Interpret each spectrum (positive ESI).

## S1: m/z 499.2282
(60.0812 121)(C3H10N+) (70.0655 77)(C4H8N+) (85.0284 557)(C4H5O2+) (94.0649 114)(C6H8N+) (120.0443 168)(C7H6NO+) (130.0651 369)(C9H8N+) (130.0862 103)(C6H12NO2+) (144.1019 218)(C7H14NO2+) (148.0756 196)(C9H10NO+) (158.0598 234)(C10H8NO+) (172.0760 142)(C11H10NO+) (176.0706 187)(C10H10NO2+) (188.0706 74)(C11H10NO2+) (200.0707 246)(C12H10NO2+) (218.0813 211)(C12H12NO3+) (320.1121 98)(C16H18NO6+ (C7H17NO4 lost)) (356.1138 71) (379.1863 902)(C19H27N2O6+ (C4H8O4 lost)) (380.1894 76) (463.2047 82) (481.2170 83)(C23H33N2O9+ (H2O lost)) (499.2281 999)(C23H35N2O10+ precursor)
What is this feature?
Likely formula C23H34N2O10 ([M+H]+, ion C23H35N2O10+). Confidence 0.83. Eluted at 2.4 min.
Structure candidates for C23H34N2O10 [M+H]+, most likely first: C[N+](C)(C)CC(CC(=O)[O-])OC(=O)CCC(=O)c1ccccc1NC1OC(CO)C(O)C(O)C1O (in silico) 15%; something else 85%

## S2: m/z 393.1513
(85.0284 94)(C4H5O2+) (118.0862 150)(C5H12NO2+) (135.0803 98)(C9H11O+) (149.0232 122)(C8H5O3+) (150.0270 66) (153.0910 136)(C9H13O2+) (181.0857 140)(C10H13O3+) (183.1138 103) (184.1162 90) (199.0963 218)(C10H15O4+ (C6H6N6O2 lost)) (204.0884 71)(C9H10N5O+ (C7H11NO5 lost)) (207.0895 59) (216.0879 999)(C10H10N5O+ (C6H11NO5 lost)) (217.0934 67) (230.1033 65)(C11H12N5O+ (C5H9NO5 lost)) (240.0878 313)(C12H10N5O+ (C4H11NO5 lost)) (246.0992 60)(C11H12N5O2+ (C5H9NO4 lost)) (259.0840 65) (300.1082 897)(C14H14N5O3+ (C2H7NO3 lost)) (301.1115 65) (365.1112 91) (393.1524 260)(C16H21N6O6+ precursor)
Best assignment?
[M+H]+ of C16H20N6O6; best candidate, uncertain: COC(=O)NC(C(=O)OC)C(O)Cc1c(C)nc2n(C)c3nc[nH]c3c(=O)n12. A better scan would help confirm this. Confidence 0.61. Eluted at 2.5 min.
Structure candidates for C16H20N6O6 [M+H]+, most likely first: COC(=O)NC(C(=O)OC)C(O)Cc1c(C)nc2n(C)c3nc[nH]c3c(=O)n12 61%; something else 39%

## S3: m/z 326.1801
(55.0547 141)(C4H7+) (57.0703 82)(C4H9+) (69.0701 63)(C5H9+) (84.0808 210) (85.0284 127)(C4H5O2+) (95.0126 57)(C5H3O2+) (97.1011 999)(C7H13+) (115.1117 812)(C7H15O+) (127.1228 141) (137.0960 52)(C9H13O+ (C4H15NO7 lost)) (141.0181 599)(C6H5O4+ (C7H23NO4 lost)) (159.0288 159)(C6H7O5+ (C7H21NO3 lost)) (165.0909 111)(C10H13O2+ (C3H15NO6 lost))
Best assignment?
Ion formula probably C13H28NO8+. Another ion of the same compound would help confirm this. Confidence 0.81. Eluted at 2.5 min.

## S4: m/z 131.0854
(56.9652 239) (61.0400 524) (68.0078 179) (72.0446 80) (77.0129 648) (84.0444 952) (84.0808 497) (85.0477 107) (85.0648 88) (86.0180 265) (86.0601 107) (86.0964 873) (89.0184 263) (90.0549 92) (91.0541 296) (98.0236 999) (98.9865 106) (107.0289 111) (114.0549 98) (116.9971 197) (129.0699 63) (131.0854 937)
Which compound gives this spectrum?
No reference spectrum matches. No formula scored well. By mass alone: 129.0699 C10H9+, 91.0541 C7H7+. Commonly read as 91.0541 (benzyl or tropylium), though other structures fit. Eluted at 2.5 min.

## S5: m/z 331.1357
(60.0812 96) (81.0700 64)(C6H9+) (85.0285 379)(C4H5O2+) (95.0854 60)(C7H11+) (114.0661 70) (122.0269 94) (123.0803 291)(C8H11O+) (124.0839 45) (151.0753 507)(C9H11O2+ (C4H13NaO6 lost)) (152.0787 84) (155.1042 999)(C7H16NaO2+ (C6H8O6 lost)) (163.0001 69) (169.0860 41)(C9H13O3+ (C4H11NaO5 lost)) (191.1429 49) (199.0213 168)(C6H8NaO6+ (C7H16O2 lost)) (331.1357 698)(C13H24NaO8+ precursor)
What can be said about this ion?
Likely formula C13H24O8 ([M+Na]+, ion C13H24NaO8+). Confidence 0.79. Eluted at 2.5 min.
Structure candidates for C13H24O8 [M+Na]+, most likely first: 3,4,5-trihydroxy-6-(1-methoxyhexoxy)oxane-2-carboxylic acid, CCCCCC(OC)OC1OC(C(=O)O)C(O)C(O)C1O 19%; something else 81%

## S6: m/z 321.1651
(61.0400 283) (69.0701 99)(C5H9+) (79.0014 60) (96.0278 61) (97.0648 67)(C6H9O+) (109.0283 161)(C6H5O2+) (119.0853 155)(C9H11+) (121.1010 59)(C9H13+) (125.0596 532)(C7H9O2+ (C6H16N2O5 lost)) (133.1009 112)(C10H13+ (C3H12N2O7 lost)) (137.0961 103)(C9H13O+ (C4H12N2O6 lost)) (143.0702 221)(C7H11O3+ (C6H14N2O4 lost)) (147.0803 117)(C10H11O+ (C3H14N2O6 lost)) (161.0959 296)(C11H13O+ (C2H12N2O6 lost)) (165.0909 226)(C10H13O2+ (C3H12N2O5 lost)) (179.1065 227)(C11H15O2+ (C2H10N2O5 lost)) (183.1014 167)(C10H15O3+ (C3H10N2O4 lost)) (189.0907 275)(C12H13O2+ (CH12N2O5 lost)) (207.1015 399)(C12H15O3+ (CH10N2O4 lost)) (225.1121 999)(C12H17O4+ (CH8N2O3 lost)) (226.1151 90) (243.1224 780)(C12H19O5+ (CH6N2O2 lost))
What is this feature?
Ion formula probably C13H25N2O7+. Another ion of the same compound would help confirm this. Confidence 0.72. Eluted at 2.5 min.

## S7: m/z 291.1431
(55.0547 214)(C4H7+) (57.0703 139)(C4H9+) (60.0812 113) (69.0701 95)(C5H9+) (85.0284 806)(C4H5O2+) (86.0318 51) (97.1011 999)(C7H13+ (C6H10O7 lost)) (101.0961 45)(C6H13O+ (C7H10O6 lost)) (103.0389 80)(C4H7O3+ (C9H16O4 lost)) (115.1117 378)(C7H15O+ (C6H8O6 lost)) (159.0287 213)(C6H7O5+ (C7H16O2 lost)) (231.1222 40)(C11H19O5+ (C2H4O2 lost))
Best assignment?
Likely formula C13H22O7 ([M+H]+, ion C13H23O7+). Confidence 0.72. Eluted at 2.5 min.

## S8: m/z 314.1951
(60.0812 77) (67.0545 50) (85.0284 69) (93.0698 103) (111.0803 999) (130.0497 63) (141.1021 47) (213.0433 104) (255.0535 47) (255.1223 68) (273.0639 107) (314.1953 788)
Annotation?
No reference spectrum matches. Ranked ion formulas (unconfirmed): C16H28NO5+ (63% of fragment height). By mass alone: 130.0497 C5H8NO3+, 111.0803 C7H11O+, 93.0698 C7H9+, 85.0284 C4H5O2+, 60.0812 C3H10N+. Eluted at 2.5 min.

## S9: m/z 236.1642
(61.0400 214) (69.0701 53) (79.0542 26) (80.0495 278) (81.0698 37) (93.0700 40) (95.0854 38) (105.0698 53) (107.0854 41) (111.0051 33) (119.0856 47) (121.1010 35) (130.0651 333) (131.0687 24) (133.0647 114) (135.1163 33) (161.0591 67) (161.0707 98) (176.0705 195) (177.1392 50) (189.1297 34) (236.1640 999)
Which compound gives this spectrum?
Ion formula C14H22NO2+; adduct and structure open. Eluted at 2.5 min.

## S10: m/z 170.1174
(55.0547 454)(C4H7+ (C5H9NO2 lost)) (67.0545 273)(C5H7+ (C4H9NO2 lost)) (79.0543 431)(C6H7+ (C3H9NO2 lost)) (81.0699 281)(C6H9+ (C3H7NO2 lost)) (83.0856 519)(C6H11+ (C3H5NO2 lost)) (86.0965 616)(C5H12N+ (C4H4O2 lost)) (93.0698 238)(C7H9+ (C2H7NO2 lost)) (95.0127 999) (97.1011 840)(C7H13+ (C2H3NO2 lost)) (100.0755 593)(C5H10NO+ (C4H6O lost)) (107.0854 871)(C8H11+ (CH5NO2 lost)) (109.1011 253)(C8H13+ (CH3NO2 lost)) (124.0393 441) (124.0755 250)(C7H10NO+ (C2H6O lost)) (124.0866 218) (124.1119 400)(C8H14N+ (CH2O2 lost)) (125.0960 745)(C8H13O+ (CH3NO lost)) (135.0803 303)(C9H11O+ (H2O + NH3 lost)) (142.1225 287)(C8H16NO+ (CO lost)) (152.0703 283) (153.0909 206)(C9H13O2+ (NH3 lost)) (170.1171 639)(C9H16NO2+ precursor)
What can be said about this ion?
Ion formula C9H16NO2+; adduct and structure open. Confidence 0.96. Eluted at 2.5 min.

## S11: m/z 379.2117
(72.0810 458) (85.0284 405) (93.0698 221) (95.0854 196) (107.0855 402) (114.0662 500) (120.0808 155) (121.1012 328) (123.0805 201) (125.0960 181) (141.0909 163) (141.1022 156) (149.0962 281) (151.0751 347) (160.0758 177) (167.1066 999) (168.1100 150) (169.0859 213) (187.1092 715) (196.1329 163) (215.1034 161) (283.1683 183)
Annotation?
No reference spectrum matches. No formula scored well. By mass alone: 149.0962 C10H13O+, 141.1022 C7H13N2O+, 141.0909 C8H13O2+, 125.0960 C8H13O+, 123.0805 C8H11O+, 121.1012 C9H13+, 120.0808 C8H10N+, 114.0662 C4H8N3O+, 107.0855 C8H11+, 95.0854 C7H11+, 93.0698 C7H9+, 85.0284 C4H5O2+, 72.0810 C4H10N+. Commonly read as 120.0808 (phenylalanine immonium), though other structures fit. Eluted at 2.6 min.

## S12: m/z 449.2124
(61.0400 84) (81.0700 46)(C6H9+) (115.0753 60)(C6H11O2+) (135.1167 100)(C10H15+) (177.1274 135)(C12H17O+) (195.1379 999)(C12H19O2+) (196.1412 67) (213.1485 241)(C12H21O3+)
Annotation?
Ion formula probably C19H33N2O10+. Another ion of the same compound would help confirm this. Confidence 0.72. Eluted at 2.6 min.

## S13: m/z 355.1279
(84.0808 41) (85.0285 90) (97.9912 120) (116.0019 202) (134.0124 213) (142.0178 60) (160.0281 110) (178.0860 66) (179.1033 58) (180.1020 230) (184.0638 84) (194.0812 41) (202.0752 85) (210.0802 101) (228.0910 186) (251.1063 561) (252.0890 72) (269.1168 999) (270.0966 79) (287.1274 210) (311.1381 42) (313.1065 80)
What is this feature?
Likely calcium adduct ion: CaC13H23N4O5+. Confidence 0.53. Eluted at 2.6 min.

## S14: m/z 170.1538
(57.0703 364)(C4H9+ (C6H11NO lost)) (58.0291 128)(C2H4NO+ (C8H16 lost)) (71.0857 170)(C5H11+ (C5H9NO lost)) (72.0810 70)(C4H10N+ (C6H10O lost)) (79.0543 61)(C6H7+ (C4H13NO lost)) (81.0699 83)(C6H9+ (C4H11NO lost)) (84.0444 107)(C4H6NO+ (C6H14 lost)) (93.0698 61)(C7H9+ (C3H11NO lost)) (95.0127 350) (95.0856 64)(C7H11+ (C3H9NO lost)) (100.0756 191)(C5H10NO+ (C5H10 lost)) (107.0855 81)(C8H11+ (C2H9NO lost)) (109.1010 79)(C8H13+ (C2H7NO lost)) (111.1168 63)(C8H15+ (C2H5NO lost)) (124.0391 132) (124.0761 79) (124.0863 76) (128.0702 58) (128.1068 73)(C7H14NO+ (C3H6 lost)) (130.0498 116) (152.0703 92) (170.1538 999)(C10H20NO+ precursor)
Best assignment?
Ion formula probably C10H20NO+. Confidence 0.86. Eluted at 2.6 min.

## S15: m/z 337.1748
(60.0812 184)(C3H10N+) (69.0702 70)(C5H9+) (85.0284 964)(C4H5O2+) (94.0651 445)(C6H8N+) (97.0649 62)(C6H9O+) (114.0663 70) (130.0651 86)(C9H8N+) (133.0417 89) (135.0444 150)(C8H7O2+) (144.1021 50)(C7H14NO2+ (C10H11NO3 lost)) (148.0755 744)(C9H10NO+ (C8H15NO4 lost)) (149.0786 46) (176.0705 644)(C10H10NO2+ (C7H15NO3 lost)) (185.0452 55)(C8H9O5+ (C9H16N2 lost)) (194.0809 106)(C10H12NO3+ (C7H13NO2 lost)) (235.0482 41) (278.1005 176) (337.1751 999)(C17H25N2O5+ precursor)
Identity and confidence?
Ion formula probably C17H25N2O5+. Confidence 0.66. Eluted at 2.7 min.
Structure candidates for C17H24N2O5 [M+H]+, most likely first: C[N+](C)(C)CC(CC(=O)[O-])OC(=O)CCC(=O)Nc1ccccc1 (in silico) 14%; something else 86%

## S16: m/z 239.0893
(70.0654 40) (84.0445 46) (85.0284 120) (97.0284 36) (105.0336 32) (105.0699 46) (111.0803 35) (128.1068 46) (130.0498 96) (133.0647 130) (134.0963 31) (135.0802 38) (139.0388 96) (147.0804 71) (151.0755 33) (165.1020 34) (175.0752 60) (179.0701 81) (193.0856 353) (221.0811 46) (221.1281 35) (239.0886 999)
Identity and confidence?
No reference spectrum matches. No formula scored well. By mass alone: 165.1020 C9H13N2O+, 139.0388 C7H7O3+, 135.0802 C9H11O+, 134.0963 C9H12N+, 130.0498 C5H8NO3+, 111.0803 C7H11O+, 97.0284 C5H5O2+, 85.0284 C4H5O2+, 84.0445 C4H6NO+, 70.0654 C4H8N+. Eluted at 2.7 min.

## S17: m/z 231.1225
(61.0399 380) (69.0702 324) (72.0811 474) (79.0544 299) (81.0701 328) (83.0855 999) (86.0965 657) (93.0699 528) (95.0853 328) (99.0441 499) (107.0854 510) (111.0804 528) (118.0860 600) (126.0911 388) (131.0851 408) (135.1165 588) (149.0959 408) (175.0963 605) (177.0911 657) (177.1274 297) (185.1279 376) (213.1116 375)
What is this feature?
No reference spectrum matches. No formula scored well. Losses from the precursor: H2O to 213.1116, 3 H2O to 177.0911, C6H10O5 to 69.0702. By mass alone: 126.0911 C7H12NO+, 111.0804 C7H11O+, 107.0854 C8H11+, 99.0441 C5H7O2+, 95.0853 C7H11+, 93.0699 C7H9+, 86.0965 C5H12N+, 83.0855 C6H11+, 81.0701 C6H9+, 79.0544 C6H7+, 72.0811 C4H10N+, 69.0702 C5H9+. Commonly read as 86.0965 (leucine or isoleucine immonium), though other structures fit. Eluted at 2.7 min.

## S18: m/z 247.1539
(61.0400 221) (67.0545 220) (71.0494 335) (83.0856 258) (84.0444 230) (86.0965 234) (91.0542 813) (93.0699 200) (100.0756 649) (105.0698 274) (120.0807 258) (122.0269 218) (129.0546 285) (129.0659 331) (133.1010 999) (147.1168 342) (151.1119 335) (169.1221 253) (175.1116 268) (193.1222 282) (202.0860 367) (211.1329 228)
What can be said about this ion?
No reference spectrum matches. No formula scored well. Losses from the precursor: 2 H2O to 211.1329, 3 H2O to 193.1222. By mass alone: 169.1221 C10H17O2+, 129.0546 C6H9O3+, 120.0807 C8H10N+, 100.0756 C5H10NO+, 86.0965 C5H12N+, 84.0444 C4H6NO+, 83.0856 C6H11+, 71.0494 C4H7O+, 67.0545 C5H7+. Commonly read as 120.0807 (phenylalanine immonium), 86.0965 (leucine or isoleucine immonium), 84.0444 (glutamate or glutamine fragment), though other structures fit. Eluted at 2.7 min.

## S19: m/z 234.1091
(55.0183 231)(C3H3O+ (C8H14NNaO2 lost)) (69.0701 103)(C5H9+ (C6H8NNaO3 lost)) (86.0601 378)(C4H8NO+ (C7H9NaO2 lost)) (97.0648 927)(C6H9O+ (C5H8NNaO2 lost)) (115.0753 41)(C6H11O2+ (C5H6NNaO lost)) (120.0477 281) (133.1008 45)(C10H13+ (CH4NNaO3 lost)) (175.0786 44) (216.1050 87) (234.1099 999)(C11H17NNaO3+ precursor)
What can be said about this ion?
Likely formula C11H17NO3 ([M+Na]+, ion C11H17NNaO3+). Another ion of the same compound would help confirm this. Confidence 0.82. Eluted at 2.8 min.

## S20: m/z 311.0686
(76.0217 87)(C2H6NS+) (118.0320 82)(C4H8NOS+ (C9H7NO4 lost)) (122.0269 999)(C3H8NO2S+ (C10H7NO3 lost)) (126.0218 138)(C2H8NO3S+ (C11H7NO2 lost)) (130.0496 46)(C5H8NO3+ (C8H7NO2S lost)) (134.0598 185)(C8H8NO+ (C5H7NO4S lost)) (137.0591 50)(C8H9O2+ (C5H6N2O3S lost)) (146.0269 100)(C5H8NO2S+ (C8H7NO3 lost)) (148.0392 574)(C8H6NO2+ (C5H9NO3S lost)) (164.0376 622)(C5H10NO3S+ (C8H5NO2 lost)) (293.1341 40)
Annotation?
Likely formula C13H14N2O5S ([M+H]+, ion C13H15N2O5S+). Class: Carboxylic acids and derivatives. A better scan would help confirm this. Confidence 0.89. Eluted at 2.8 min.

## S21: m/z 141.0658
(56.9653 60) (61.0400 154) (67.0545 43)(C5H7+ (CH2N2O2 lost)) (77.0130 137)(C4HN2+ (C2H8O2 lost)) (81.0700 122) (86.0181 45) (89.0184 299) (95.0603 305)(C5H7N2+ (CH2O2 lost)) (95.0854 175) (98.0236 999)(C4H4NO2+ (C2H5N lost)) (98.9866 50) (107.0289 116) (114.0661 44) (116.9970 79) (124.0756 186) (135.0075 124) (141.0656 357)(C6H9N2O2+ precursor)
Identity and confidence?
Likely formula C6H8N2O2 ([M+H]+, ion C6H9N2O2+). Confidence 0.72. Eluted at 2.8 min.

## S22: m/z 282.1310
(61.0400 445) (81.0700 187)(C6H9+) (84.0809 355)(C5H10N+ (C7H11NaO5 lost)) (85.0285 128)(C4H5O2+ (C8H16NNaO3 lost)) (93.0698 106)(C7H9+ (C5H12NNaO5 lost)) (105.0697 106)(C8H9+ (C4H12NNaO5 lost)) (126.0913 193)(C7H12NO+ (C5H9NaO4 lost)) (130.0497 172)(C5H8NO3+ (C7H13NaO2 lost)) (135.0803 111)(C9H11O+ (C3H10NNaO4 lost)) (136.0757 266)(C8H10NO+ (C4H11NaO4 lost)) (137.0595 136)(C8H9O2+ (C4H12NNaO3 lost)) (150.0775 151) (151.0754 178)(C9H11O2+ (C3H10NNaO3 lost)) (178.1223 109)(C11H16NO+ (CH5NaO4 lost)) (195.1495 191) (199.0640 107) (222.1101 237)(C10H17NNaO3+ (C2H4O2 lost)) (236.1283 115) (237.1591 219) (241.0157 153) (259.0270 106) (282.1308 999)(C12H21NNaO5+ precursor)
Which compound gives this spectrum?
Likely formula C12H21NO5 ([M+Na]+, ion C12H21NNaO5+). Another ion of the same compound would help confirm this. Confidence 0.78. Eluted at 2.8 min.

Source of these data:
Source: Homo sapiens
Mass spectrometer: Q Exactive
Sample: clinical group: type 1 diabetes, overweight; method: C18 RP-UHPLC, positive mode, Q Exactive; material: urine
Project: IIN - Seed Urine Data
Keywords: Urine, Diabetes, Human
